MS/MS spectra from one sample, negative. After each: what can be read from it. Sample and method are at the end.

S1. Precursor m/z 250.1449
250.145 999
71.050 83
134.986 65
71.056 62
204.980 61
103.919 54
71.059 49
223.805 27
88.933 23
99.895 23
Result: Likely inorganic or metal-containing ion. This scan alone may not settle the call. Retention 1319 s. CE 21.5.

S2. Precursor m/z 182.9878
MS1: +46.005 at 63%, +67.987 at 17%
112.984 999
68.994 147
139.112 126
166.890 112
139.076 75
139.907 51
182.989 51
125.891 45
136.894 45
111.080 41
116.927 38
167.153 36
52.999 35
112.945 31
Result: Likely inorganic or metal-containing ion. Retention 1319 s. CE 21.5.

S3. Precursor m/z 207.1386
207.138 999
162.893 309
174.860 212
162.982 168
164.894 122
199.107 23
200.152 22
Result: Likely inorganic or metal-containing ion. The spectrum may be mixed. Retention 1319 s. CE 21.5.

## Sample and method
Organism: Solanum lycopersicum
MS platform: Thermo Q Exactive Plus Orbitrap
Preparation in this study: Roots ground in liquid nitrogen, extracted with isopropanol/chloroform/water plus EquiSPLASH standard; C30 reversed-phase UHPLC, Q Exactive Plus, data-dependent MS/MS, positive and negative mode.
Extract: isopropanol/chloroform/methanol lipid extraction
Strain: Moneymaker
Treatment: control (no waterlogging)
Material: roots
Method: C30 reversed phase, negative mode
Dataset: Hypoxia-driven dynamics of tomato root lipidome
